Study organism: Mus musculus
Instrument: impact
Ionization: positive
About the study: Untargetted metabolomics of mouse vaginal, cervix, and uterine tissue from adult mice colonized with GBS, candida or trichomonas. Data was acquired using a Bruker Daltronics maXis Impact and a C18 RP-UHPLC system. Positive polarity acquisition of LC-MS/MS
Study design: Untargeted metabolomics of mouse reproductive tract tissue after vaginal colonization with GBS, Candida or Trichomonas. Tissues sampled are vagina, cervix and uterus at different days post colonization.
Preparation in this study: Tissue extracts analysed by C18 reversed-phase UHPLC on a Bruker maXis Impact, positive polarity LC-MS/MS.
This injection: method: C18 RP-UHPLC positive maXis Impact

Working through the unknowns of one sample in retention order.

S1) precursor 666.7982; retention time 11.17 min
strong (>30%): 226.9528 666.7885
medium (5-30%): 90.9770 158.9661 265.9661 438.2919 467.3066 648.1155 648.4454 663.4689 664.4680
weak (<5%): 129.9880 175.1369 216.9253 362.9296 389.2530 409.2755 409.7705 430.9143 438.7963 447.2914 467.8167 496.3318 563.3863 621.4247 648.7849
Likely inorganic or metal-containing ion. A better scan would help confirm this. Confidence 0.78.

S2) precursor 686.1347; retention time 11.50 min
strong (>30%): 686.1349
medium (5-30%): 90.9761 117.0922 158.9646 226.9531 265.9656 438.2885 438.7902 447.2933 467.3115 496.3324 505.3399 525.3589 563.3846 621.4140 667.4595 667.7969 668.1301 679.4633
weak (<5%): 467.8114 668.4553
Mass differences fit H2O to 668.1301. By mass alone: 117.0922 C6H13O2+. No confident formula. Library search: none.

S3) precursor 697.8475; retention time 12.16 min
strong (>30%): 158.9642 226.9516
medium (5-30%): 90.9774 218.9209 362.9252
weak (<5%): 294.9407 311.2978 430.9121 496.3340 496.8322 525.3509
Likely inorganic or metal-containing ion. Confidence 0.80.
